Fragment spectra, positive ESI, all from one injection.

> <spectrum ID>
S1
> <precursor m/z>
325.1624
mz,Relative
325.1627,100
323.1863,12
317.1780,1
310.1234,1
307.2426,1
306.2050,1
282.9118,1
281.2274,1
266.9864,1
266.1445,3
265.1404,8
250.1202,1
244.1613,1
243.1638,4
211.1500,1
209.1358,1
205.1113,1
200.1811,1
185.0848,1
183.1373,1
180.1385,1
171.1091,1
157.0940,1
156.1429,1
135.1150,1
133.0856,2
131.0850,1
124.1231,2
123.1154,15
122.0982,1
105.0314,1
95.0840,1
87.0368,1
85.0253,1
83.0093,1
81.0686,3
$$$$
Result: Mass differences fit C2H4O2 to 265.1404. Low-mass fragments fit 133.0856 C6H13O3+, 123.1154 C9H15+, 81.0686 C6H9+. Retention 5.1 min.

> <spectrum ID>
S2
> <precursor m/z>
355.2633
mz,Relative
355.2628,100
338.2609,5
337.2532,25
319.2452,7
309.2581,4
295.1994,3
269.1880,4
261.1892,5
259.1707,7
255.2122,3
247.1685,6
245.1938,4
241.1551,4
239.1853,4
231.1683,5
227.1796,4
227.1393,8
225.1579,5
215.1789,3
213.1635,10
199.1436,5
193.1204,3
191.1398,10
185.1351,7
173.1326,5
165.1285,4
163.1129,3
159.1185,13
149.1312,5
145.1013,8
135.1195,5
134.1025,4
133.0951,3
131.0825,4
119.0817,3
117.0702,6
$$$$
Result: Composition C24H35O2+; not identified further. Possibly formed in the source. Retention 5.2 min.

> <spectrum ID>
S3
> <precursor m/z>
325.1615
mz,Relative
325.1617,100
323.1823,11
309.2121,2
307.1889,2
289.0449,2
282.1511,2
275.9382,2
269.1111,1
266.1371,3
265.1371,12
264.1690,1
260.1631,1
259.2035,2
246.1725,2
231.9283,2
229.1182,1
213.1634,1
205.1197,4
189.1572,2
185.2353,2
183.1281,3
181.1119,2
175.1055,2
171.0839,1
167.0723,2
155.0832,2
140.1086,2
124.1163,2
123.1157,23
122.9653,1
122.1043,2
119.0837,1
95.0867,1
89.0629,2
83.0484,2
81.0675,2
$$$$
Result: Ion formula probably C15H26NaO6+. Retention 5.2 min.

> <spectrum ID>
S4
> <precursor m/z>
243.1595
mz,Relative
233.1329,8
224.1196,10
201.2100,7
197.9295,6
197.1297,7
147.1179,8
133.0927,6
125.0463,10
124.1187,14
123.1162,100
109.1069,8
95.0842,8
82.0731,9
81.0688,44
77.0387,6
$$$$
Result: Likely formula C13H22O4 ([M+H]+, ion C13H23O4+). A better scan would help confirm this. Retention 5.2 min.
Assigned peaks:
123.1162 C9H15+
95.0842 C7H11+
81.0688 C6H9+
77.0387 C6H5+

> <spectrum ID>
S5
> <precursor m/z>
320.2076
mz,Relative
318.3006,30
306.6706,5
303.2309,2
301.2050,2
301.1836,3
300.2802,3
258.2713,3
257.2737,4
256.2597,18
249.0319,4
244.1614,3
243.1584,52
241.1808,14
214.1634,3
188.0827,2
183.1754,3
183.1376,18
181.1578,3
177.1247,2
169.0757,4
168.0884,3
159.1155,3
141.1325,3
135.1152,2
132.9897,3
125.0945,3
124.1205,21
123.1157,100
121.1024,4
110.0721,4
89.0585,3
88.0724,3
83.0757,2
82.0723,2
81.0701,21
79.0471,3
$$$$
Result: Ion formula probably C15H30NO6+. This ion alone may not settle the call. Retention 5.2 min.
Assigned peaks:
243.1584 C13H23O4+
183.1376 C11H19O2+
123.1157 C9H15+
81.0701 C6H9+

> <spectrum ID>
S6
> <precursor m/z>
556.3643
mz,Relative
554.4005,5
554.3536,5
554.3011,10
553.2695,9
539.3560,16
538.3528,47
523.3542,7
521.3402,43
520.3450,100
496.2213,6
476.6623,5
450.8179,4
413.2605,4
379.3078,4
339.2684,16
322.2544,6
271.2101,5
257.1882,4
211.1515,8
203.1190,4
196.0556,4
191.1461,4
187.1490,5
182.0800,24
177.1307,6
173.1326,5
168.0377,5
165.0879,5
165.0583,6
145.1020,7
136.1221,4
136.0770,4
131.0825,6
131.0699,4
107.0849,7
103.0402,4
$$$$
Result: Ion formula probably C33H50NO6+. Retention 5.2 min.

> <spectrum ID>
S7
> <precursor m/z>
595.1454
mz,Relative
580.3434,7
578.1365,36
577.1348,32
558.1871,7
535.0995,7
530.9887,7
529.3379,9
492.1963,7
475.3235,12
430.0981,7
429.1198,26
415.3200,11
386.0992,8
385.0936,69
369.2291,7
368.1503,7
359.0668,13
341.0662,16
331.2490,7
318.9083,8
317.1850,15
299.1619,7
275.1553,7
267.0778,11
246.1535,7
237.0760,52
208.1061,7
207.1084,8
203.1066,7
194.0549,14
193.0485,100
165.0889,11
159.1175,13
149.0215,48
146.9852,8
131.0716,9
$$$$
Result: Composition C30H27O13+; not identified further. A better scan would help confirm this. Retention 5.2 min.

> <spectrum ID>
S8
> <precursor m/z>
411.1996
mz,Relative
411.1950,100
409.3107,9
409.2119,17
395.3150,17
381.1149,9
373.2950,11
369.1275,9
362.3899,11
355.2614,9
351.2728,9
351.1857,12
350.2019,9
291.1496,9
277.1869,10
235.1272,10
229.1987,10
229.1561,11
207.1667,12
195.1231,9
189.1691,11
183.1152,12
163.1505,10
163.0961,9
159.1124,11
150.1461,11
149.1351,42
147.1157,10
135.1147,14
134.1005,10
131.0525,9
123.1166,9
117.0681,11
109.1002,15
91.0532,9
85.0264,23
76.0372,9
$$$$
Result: Ion formula probably C19H32NaO8+. A better scan would help confirm this. Retention 5.3 min.

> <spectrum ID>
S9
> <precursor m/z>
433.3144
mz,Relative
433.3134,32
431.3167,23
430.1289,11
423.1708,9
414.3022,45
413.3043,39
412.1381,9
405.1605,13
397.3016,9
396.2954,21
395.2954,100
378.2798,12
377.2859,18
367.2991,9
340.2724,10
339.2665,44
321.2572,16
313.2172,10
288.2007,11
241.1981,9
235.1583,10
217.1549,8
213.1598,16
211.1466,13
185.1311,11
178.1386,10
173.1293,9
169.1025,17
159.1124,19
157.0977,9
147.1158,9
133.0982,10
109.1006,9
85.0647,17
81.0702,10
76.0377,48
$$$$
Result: Low-mass fragments fit 147.1158 C11H15+, 109.1006 C8H13+, 85.0647 C5H9O+, 81.0702 C6H9+. Retention 5.3 min.

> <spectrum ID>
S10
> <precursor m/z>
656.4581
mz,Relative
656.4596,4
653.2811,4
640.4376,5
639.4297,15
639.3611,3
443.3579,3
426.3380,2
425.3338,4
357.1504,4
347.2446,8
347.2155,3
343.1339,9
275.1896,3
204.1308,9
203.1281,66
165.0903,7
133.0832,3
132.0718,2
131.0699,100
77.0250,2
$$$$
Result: Mass differences fit NH3 to 639.4297. Low-mass fragments fit 131.0699 C6H11O3+. Retention 5.3 min.

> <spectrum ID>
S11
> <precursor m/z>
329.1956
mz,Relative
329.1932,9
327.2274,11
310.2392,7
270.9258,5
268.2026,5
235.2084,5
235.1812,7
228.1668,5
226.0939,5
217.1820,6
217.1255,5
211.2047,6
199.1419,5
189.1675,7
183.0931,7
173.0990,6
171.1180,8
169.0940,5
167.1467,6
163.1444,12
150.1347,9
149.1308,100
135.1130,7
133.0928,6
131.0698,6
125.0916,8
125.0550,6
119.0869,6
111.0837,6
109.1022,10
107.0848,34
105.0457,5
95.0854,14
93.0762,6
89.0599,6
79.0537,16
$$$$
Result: Likely formula C17H28O6 ([M+H]+, ion C17H29O6+). Likely class: Carboxylic acids and derivatives. A better scan would help confirm this. Retention 5.3 min.
Assigned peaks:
329.1932 C17H29O6+ precursor
211.2047 C14H27O+
149.1308 C11H17+
131.0698 C6H11O3+
107.0848 C8H11+
95.0854 C7H11+
89.0599 C4H9O2+
79.0537 C6H7+

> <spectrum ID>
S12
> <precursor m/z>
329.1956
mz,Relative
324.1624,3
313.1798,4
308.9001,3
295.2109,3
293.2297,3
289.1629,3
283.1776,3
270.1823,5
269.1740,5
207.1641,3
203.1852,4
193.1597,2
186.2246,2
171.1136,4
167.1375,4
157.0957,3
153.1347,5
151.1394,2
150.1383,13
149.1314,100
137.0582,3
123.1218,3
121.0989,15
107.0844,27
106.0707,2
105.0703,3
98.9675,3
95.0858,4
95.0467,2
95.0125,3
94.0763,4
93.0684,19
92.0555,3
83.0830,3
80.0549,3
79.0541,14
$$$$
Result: Likely formula C17H28O6 ([M+H]+, ion C17H29O6+). A better scan would help confirm this. Retention 5.4 min.
Assigned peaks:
269.1740 C15H25O4+
149.1314 C11H17+
107.0844 C8H11+
93.0684 C7H9+
79.0541 C6H7+

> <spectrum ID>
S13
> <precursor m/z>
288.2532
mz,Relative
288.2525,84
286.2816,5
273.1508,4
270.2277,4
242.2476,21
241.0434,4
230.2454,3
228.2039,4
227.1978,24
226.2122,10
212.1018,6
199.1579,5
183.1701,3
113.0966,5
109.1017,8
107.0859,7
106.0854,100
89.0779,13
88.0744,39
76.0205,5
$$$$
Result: Likely Lauryl diethanolamide, CCCCCCCCCCCC(=O)N(CCO)CCO or a close isomer (C16H33NO3, [M+H]+). Likely class: Fatty Acyls. A better scan would help confirm this. Retention 5.4 min.
Possible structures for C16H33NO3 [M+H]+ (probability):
Lauryl diethanolamide, CCCCCCCCCCCC(=O)N(CCO)CCO, p=35%
other, p=65%
Assigned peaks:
288.2525 C16H34NO3+ precursor
242.2476 C15H32NO+
106.0854 C4H12NO2+
88.0744 C4H10NO+

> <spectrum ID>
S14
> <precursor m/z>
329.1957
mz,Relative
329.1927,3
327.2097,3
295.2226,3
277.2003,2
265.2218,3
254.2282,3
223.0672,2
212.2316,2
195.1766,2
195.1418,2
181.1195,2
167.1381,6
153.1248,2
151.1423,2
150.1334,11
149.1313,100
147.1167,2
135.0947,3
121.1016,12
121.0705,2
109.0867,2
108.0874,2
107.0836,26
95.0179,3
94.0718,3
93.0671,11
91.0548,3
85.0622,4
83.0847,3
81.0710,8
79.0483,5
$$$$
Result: Likely formula C17H28O6 ([M+H]+, ion C17H29O6+). A better scan would help confirm this. Retention 5.4 min.
Assigned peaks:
329.1927 C17H29O6+ precursor
149.1313 C11H17+

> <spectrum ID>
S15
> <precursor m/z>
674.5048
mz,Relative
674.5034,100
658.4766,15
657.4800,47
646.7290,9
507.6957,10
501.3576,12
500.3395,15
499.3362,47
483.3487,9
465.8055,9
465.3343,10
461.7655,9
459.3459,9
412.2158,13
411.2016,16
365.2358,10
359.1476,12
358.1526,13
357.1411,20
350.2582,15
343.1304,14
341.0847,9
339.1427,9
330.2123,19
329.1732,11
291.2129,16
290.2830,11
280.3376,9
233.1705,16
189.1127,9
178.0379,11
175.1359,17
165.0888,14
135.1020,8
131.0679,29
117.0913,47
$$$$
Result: Ion formula probably C33H72NO12+. A better scan would help confirm this. Retention 5.4 min.

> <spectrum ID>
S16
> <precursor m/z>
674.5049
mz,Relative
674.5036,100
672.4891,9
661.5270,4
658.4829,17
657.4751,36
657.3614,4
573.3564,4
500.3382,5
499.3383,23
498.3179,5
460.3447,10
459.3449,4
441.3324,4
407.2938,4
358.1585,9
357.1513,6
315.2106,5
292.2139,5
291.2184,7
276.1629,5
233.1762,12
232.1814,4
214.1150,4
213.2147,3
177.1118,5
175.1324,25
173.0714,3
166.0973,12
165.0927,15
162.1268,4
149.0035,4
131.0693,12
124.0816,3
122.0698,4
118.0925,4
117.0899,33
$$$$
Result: Ion formula probably C33H72NO12+. A better scan would help confirm this. Retention 5.4 min.
Assigned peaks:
674.5036 C33H72NO12+ precursor
657.4751 C33H69O12+
500.3382 C23H50NO10+
315.2106 C24H27+
291.2184 C18H29NO2+•
233.1762 C15H23NO+•
232.1814 C16H24O+•
177.1118 C8H17O4+
175.1324 C9H19O3+
166.0973 C10H14O2+•
162.1268 C11H16N+
131.0693 C6H11O3+
117.0899 C6H13O2+

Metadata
Species: Homo sapiens
Acquired on: maXis impact HD
Study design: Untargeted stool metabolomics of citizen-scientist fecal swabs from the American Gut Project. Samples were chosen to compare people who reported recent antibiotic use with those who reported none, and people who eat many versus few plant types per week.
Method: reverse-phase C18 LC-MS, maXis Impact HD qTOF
Material: stool (fecal swab)
Extract: 90% ethanol-water
Project: American Gut Phase 1 - Metabolomics
Accession: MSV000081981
